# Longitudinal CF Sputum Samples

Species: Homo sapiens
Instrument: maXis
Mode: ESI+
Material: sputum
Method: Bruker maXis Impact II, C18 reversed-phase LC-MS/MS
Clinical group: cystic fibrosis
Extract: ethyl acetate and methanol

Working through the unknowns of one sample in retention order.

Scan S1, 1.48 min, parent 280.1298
200.070	33	C12H10NO2+ (CH8N2O2 lost)
175.085	22	C10H11N2O+ (C3H7NO3 lost)
166.086	23	C9H12NO2+ (C4H6N2O2 lost)
137.078	17
136.072	100
129.099	30
120.078	64
116.067	54
91.051	19	C2H7N2O2+ (C11H11NO2 lost)
70.060	15
Result: [M+H]+ of C13H17N3O4; a weak lead is asparaginyl-phenylalanine, NC(=O)CC(N)C(=O)NC(Cc1ccccc1)C(=O)O or something close to it. Class: Carboxylic acids and derivatives.
Structure candidates for C13H17N3O4 [M+H]+, most likely first: asparaginyl-phenylalanine, NC(=O)CC(N)C(=O)NC(Cc1ccccc1)C(=O)O: 55%; something else: 45%

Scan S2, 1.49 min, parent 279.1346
200.069	11	C12H10NO2+ (C2H9NO2 lost)
166.087	18
137.076	12
136.073	100
129.099	18
120.079	54	C8H10N+ (C6H9NO4 lost)
119.048	16	C8H7O+ (C6H12N2O3 lost)
116.067	25
110.068	25
86.090	12
Result: C14H19N2O4+; most likely C14H18N2O4 as [M+H]+. No structure assigned. Class: Carboxylic acids and derivatives.

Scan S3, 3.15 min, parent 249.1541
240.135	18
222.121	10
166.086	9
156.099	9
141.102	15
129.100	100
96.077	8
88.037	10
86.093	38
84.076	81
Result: No confident formula. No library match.

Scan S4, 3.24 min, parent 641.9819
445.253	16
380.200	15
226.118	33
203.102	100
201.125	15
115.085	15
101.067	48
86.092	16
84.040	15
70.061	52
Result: By mass alone: 115.085 C5H11N2O+. No confident formula. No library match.

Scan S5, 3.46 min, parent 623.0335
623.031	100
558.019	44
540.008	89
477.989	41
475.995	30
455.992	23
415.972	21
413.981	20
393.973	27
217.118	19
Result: No confident formula. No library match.

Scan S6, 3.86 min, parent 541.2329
378.164	8
277.117	26
267.135	27
250.127	11
249.124	58
221.132	12
203.104	8
166.085	37	C9H12NO2+
121.079	14
120.077	100
Result: C24H37N4O8S+; most likely C24H36N4O8S as [M+H]+. No structure assigned. Class: Polypeptides. This scan alone may not settle the call.
Structure candidates for C24H36N4O8S [M+H]+, most likely first: CSCCC(NC(=O)C(CC(C)C)NC(=O)C(Cc1ccc(O)cc1)NC(=O)C(N)CC(=O)O)C(=O)O (in silico): 7%; CCC(C)C(NC(=O)C(Cc1ccc(O)cc1)NC(=O)C(N)CC(=O)O)C(=O)NC(CCSC)C(=O)O (in silico): 6%; something else: 87%

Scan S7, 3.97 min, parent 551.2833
306.146	36
229.117	24
201.123	100	C9H17N2O3+
166.086	18	C9H12NO2+
129.098	17
120.078	42
113.068	22
110.069	19	C5H8N3+
86.093	16
70.060	10
Result: C25H39N6O8+; most likely C25H38N6O8 as [M+H]+. No structure assigned. This scan alone may not settle the call.

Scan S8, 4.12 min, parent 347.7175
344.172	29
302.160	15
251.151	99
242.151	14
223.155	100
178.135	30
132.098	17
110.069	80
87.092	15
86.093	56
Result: By mass alone: 87.092 C4H11N2+. No confident formula. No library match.
